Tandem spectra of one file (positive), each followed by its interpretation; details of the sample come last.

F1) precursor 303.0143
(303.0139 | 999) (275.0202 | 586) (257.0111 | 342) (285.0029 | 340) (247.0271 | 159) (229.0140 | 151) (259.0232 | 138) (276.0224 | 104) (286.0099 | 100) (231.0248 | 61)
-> Composition C14H7O8+; not identified further. A better scan would help confirm this. Elutes at 189 s.

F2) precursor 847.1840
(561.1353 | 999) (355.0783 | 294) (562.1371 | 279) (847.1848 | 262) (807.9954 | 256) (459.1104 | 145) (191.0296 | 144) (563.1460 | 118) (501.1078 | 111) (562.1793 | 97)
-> Ion formula probably C43H36NaO17+. (p = 0.57). Elutes at 341 s.
Candidates for C43H36O17 [M+Na]+, with the chance of each: CC(=O)OC1C(COC(=O)C=Cc2ccc(O)cc2)OC(Oc2c(-c3ccc(O)cc3)oc3cc(O)cc(O)c3c2=O)C(OC(=O)C=Cc2ccc(O)cc2)C1OC(C)=O, p=0.29; CC(=O)OC1C(Oc2c(-c3ccc(O)cc3)oc3cc(O)cc(O)c3c2=O)OC(COC(=O)C=Cc2ccc(O)cc2)C(OC(=O)C=Cc2ccc(O)cc2)C1OC(C)=O, p=0.04; not listed, p=0.67
Peaks: 847.1848 = C43H36NaO17+ precursor; 355.0783 = C17H16NaO7+

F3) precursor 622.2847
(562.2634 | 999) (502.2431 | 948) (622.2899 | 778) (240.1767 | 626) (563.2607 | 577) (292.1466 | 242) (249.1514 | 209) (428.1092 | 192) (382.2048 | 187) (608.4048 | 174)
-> Neutral losses: C2H4O2 to 562.2634. Elutes at 353 s.

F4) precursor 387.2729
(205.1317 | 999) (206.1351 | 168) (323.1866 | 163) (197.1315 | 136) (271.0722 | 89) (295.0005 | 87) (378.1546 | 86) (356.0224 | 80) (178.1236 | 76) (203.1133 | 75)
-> Composition C20H36N4NaO2+; not identified further. A better scan would help confirm this. (p = 0.96). Elutes at 217 s.
Peaks: 205.1317 = C10H18N2NaO+; 197.1315 = C15H17+

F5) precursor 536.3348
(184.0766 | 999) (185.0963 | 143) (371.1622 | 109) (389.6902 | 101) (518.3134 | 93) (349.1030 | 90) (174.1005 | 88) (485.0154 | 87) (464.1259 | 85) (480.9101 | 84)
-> Ion formula probably C26H51NO8P+. Elutes at 313 s.

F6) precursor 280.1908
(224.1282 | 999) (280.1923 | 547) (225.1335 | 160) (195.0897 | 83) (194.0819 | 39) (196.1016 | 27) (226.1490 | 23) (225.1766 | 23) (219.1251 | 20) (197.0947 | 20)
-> Neutral losses: C4H8 to 224.1282. Formula candidates: C16H26NO3+ 0.78. The first would be C16H25NO3 as [M+H]+. Elutes at 389 s.

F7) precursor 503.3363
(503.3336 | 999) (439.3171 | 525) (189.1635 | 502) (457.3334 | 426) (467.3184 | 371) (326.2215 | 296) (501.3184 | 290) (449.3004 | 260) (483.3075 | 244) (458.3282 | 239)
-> Composition C30H47O6+; not identified further. A better scan would help confirm this. Elutes at 294 s.

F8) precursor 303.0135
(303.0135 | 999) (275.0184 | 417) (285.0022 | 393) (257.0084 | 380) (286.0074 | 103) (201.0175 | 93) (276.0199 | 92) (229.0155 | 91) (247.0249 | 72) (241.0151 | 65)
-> [M+H]+ of C14H6O8; best candidate, uncertain: Ellagic acid, O=c1oc2c(O)c(O)cc3c(=O)oc4c(O)c(O)cc1c4c23. A better scan would help confirm this. (p = 0.52). Elutes at 192 s.
Candidates for C14H6O8 [M+H]+, with the chance of each: Ellagic acid, O=c1oc2c(O)c(O)cc3c(=O)oc4c(O)c(O)cc1c4c23, p=0.52; not listed, p=0.48
Peaks: 303.0135 = C14H7O8+ precursor; 275.0184 = C13H7O7+ (CO lost)

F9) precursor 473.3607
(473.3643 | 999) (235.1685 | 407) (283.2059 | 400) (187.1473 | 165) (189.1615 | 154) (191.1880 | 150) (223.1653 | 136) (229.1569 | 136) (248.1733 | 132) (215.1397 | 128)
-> Ion formula probably C30H49O4+. Elutes at 318 s.

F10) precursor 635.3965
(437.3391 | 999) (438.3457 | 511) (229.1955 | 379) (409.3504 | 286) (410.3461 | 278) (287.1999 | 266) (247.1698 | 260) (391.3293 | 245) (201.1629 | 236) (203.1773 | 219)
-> Ion formula probably C39H55O7+. A better scan would help confirm this. Elutes at 391 s.

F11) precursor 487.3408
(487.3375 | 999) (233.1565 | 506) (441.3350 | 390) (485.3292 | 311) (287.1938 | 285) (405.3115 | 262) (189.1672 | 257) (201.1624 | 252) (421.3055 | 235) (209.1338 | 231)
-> Neutral losses: CH2O2 to 441.3350. Elutes at 329 s.

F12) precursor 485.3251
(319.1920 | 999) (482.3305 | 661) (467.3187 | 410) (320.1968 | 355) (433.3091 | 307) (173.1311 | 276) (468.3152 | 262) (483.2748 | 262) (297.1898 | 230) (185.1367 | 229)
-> Ion formula probably C30H45O5+. Much of the strong signal is not assigned to this ion. Elutes at 289 s.

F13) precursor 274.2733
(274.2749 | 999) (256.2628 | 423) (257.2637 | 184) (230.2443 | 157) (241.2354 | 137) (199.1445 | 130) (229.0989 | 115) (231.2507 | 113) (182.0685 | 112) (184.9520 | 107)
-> Ion formula probably C16H36NO2+. Elutes at 318 s.

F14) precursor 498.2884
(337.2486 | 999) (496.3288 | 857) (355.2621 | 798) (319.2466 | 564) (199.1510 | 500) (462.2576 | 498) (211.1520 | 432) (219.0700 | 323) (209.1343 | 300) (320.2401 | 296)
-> Ion formula probably C26H44NO6S+. Elutes at 270 s.

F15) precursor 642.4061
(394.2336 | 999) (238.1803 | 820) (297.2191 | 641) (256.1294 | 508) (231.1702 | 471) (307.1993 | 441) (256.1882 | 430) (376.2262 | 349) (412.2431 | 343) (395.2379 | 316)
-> [M+H]+ of C31H55N5O9; a weak lead is Stephensiolide D, CCCCCCCCCC(=O)NC1C(=O)NC(CO)C(=O)NC(CO)C(=O)NC(C(C)C)C(=O)NC(C(C)CC)C(=O)OC1C or something close to it. (p = 0.51). Elutes at 384 s.
Candidates for C31H55N5O9 [M+H]+, with the chance of each: Stephensiolide D, CCCCCCCCCC(=O)NC1C(=O)NC(CO)C(=O)NC(CO)C(=O)NC(C(C)C)C(=O)NC(C(C)CC)C(=O)OC1C, p=0.35; not listed, p=0.65
Peaks: 412.2431 = C20H34N3O6+; 394.2336 = C20H32N3O5+; 297.2191 = C19H27N3+•; 256.1294 = C11H18N3O4+; 238.1803 = C14H24NO2+; 231.1702 = C11H23N2O3+

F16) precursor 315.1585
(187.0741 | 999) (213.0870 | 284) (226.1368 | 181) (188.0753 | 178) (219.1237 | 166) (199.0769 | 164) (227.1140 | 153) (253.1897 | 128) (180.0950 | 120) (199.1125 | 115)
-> Ion formula probably C19H23O4+. Elutes at 300 s.

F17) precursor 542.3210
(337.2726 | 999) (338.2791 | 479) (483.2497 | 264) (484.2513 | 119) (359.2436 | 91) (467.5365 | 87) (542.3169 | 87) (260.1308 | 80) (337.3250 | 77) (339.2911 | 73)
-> Tentatively the lipid LPC 18:2 (C26H50NO7P, [M+Na]+). (p = 0.52). Elutes at 374 s.
Peaks: 542.3169 = C26H50NNaO7P+ precursor; 483.2497 = C23H41NaO7P+ (C3H9N lost)

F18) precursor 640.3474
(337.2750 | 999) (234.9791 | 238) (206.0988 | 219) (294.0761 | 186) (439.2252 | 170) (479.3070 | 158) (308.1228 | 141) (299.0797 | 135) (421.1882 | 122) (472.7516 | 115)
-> Ion formula probably C29H55NO12P+. A better scan would help confirm this. (p = 0.80). Elutes at 370 s.
Candidates for C29H54NO12P [M+H]+, with the chance of each: CCCCCC=CCC=CCCCCCCCC(=O)OCC(O)COP(=O)(O)OCCNCC1(O)OCC(O)C(O)C1O, p=0.11; Hexosyl LPE 18:2, CCCCCC=CCC=CCCCCCCCC(=O)OC(CO)COP(=O)(O)OCCNC1OC(CO)C(O)C(O)C1O, p=0.10; CCCCCC=CCC=CCCCCCCCC(=O)OC(CO)COP(=O)(O)OCCNCC1(O)OCC(O)C(O)C1O, p=0.07; not listed, p=0.72
Peaks: 337.2750 = C21H37O3+; 299.0797 = C16H13NO5+•; 294.0761 = C17H12NO4+

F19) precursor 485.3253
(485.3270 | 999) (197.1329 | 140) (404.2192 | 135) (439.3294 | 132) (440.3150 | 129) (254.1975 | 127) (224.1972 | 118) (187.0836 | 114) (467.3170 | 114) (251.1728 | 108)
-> Composition C30H45O5+; not identified further. A better scan would help confirm this. Elutes at 355 s.

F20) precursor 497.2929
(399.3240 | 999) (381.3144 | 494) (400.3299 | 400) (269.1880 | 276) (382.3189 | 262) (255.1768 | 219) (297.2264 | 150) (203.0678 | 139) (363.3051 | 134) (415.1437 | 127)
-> Ion formula probably C27H45O6S+. Elutes at 337 s.

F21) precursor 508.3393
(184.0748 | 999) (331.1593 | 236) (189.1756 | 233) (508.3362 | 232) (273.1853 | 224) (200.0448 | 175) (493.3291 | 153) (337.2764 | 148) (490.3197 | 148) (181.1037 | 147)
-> Ion formula probably C25H51NO7P+. Elutes at 384 s.

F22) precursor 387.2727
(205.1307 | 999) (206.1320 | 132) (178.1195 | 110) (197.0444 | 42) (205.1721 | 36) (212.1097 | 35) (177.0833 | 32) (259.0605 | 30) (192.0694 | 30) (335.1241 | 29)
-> Ion formula probably C20H36N4NaO2+. A better scan would help confirm this. (p = 0.76). Elutes at 219 s.
Peaks: 205.1307 = C10H18N2NaO+; 178.1195 = C9H17NNaO+

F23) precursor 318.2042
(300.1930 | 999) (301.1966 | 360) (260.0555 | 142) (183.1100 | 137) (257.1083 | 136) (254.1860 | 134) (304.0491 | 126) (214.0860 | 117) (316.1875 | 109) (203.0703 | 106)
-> Composition C19H28NO3+; not identified further. A better scan would help confirm this. Much of the strong signal is not assigned to this ion. Elutes at 211 s.

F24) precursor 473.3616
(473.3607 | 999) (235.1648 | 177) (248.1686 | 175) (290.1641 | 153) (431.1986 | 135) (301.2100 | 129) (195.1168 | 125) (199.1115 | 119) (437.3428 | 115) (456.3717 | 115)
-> Ion formula probably C30H49O4+. Much of the strong signal is not assigned to this ion. Elutes at 309 s.

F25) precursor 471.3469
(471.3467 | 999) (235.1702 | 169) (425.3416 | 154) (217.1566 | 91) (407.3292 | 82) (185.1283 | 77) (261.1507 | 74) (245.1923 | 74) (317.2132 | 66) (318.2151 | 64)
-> C30H47O4+; most likely C30H46O4 as [M+H]+. No structure assigned. Elutes at 401 s.

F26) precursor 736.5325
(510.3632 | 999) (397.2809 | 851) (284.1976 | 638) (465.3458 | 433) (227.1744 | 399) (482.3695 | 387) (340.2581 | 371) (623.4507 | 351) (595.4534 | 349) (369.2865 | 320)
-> C38H70N7O7+; most likely C38H69N7O7 as [M+H]+. No structure assigned. Class: Carboxylic acids and derivatives. (p = 0.89). Elutes at 396 s.
Peaks: 510.3632 = C26H48N5O5+; 482.3695 = C25H48N5O4+; 465.3458 = C27H47NO5+•; 397.2809 = C20H37N4O4+; 369.2865 = C19H37N4O3+; 340.2581 = C18H34N3O3+; 227.1744 = C12H23N2O2+

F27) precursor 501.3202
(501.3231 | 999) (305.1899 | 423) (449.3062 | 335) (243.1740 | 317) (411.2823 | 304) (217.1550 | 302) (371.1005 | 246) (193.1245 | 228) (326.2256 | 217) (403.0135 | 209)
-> Composition C30H45O6+; not identified further. A better scan would help confirm this. Much of the strong signal is not assigned to this ion. Elutes at 300 s.

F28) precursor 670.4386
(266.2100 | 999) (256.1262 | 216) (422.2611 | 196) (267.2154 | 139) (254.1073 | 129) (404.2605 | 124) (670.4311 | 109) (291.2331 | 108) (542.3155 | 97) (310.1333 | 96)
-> Ion formula probably C33H60N5O9+. A better scan would help confirm this. (p = 0.72). Elutes at 381 s.
Candidates for C33H59N5O9 [M+H]+, with the chance of each: Stephensiolide I, CCCCCCCCCCCC(=O)NC1C(=O)NC(CO)C(=O)NC(CO)C(=O)NC(C(C)C)C(=O)NC(C(C)CC)C(=O)OC1C, p=0.24; not listed, p=0.76
Peaks: 670.4311 = C33H60N5O9+ precursor; 542.3155 = C25H44N5O8+; 422.2611 = C17H36N5O7+; 310.1333 = C21H16N3+

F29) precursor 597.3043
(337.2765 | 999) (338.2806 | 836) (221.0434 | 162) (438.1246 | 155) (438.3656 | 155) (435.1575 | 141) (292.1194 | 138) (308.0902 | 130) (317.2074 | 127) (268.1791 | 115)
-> Ion formula probably C27H50O12P+. A better scan would help confirm this. Elutes at 358 s.

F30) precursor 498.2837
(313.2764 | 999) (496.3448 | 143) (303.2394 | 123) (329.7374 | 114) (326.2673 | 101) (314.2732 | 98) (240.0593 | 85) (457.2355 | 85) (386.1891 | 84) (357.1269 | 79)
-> Ion formula probably C22H45NO9P+. A better scan would help confirm this. Elutes at 383 s.

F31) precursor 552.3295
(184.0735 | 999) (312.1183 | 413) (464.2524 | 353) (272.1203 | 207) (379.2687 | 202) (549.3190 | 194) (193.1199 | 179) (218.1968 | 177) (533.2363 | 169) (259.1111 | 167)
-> Ion formula probably C26H51NO9P+. A better scan would help confirm this. Elutes at 324 s.

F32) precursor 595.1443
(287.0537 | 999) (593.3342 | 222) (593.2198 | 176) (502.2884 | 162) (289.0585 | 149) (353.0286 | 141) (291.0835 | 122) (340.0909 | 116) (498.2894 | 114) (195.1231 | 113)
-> Ion formula probably C30H27O13+. Elutes at 247 s.

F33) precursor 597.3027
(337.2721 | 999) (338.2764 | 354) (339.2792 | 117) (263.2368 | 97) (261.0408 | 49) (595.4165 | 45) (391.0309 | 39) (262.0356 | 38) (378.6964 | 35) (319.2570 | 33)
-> Tentatively the lipid LPI 18:2 (C27H49O12P, [M+H]+). (p = 0.58). Elutes at 365 s.
Peaks: 337.2721 = C21H37O3+; 263.2368 = C18H31O+

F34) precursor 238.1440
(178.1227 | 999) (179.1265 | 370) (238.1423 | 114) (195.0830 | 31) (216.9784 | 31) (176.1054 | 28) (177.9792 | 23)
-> Ion formula probably C13H20NO3+. (p = 0.57). Elutes at 294 s.
Peaks: 238.1423 = C13H20NO3+ precursor; 178.1227 = C11H16NO+ (C2H4O2 lost)

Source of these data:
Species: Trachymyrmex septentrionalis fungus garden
MS platform: maXis
This injection: material: fungus garden; extract: dichloromethane/methanol; method: C18 reversed phase, ESI, maXis Q-TOF
Title: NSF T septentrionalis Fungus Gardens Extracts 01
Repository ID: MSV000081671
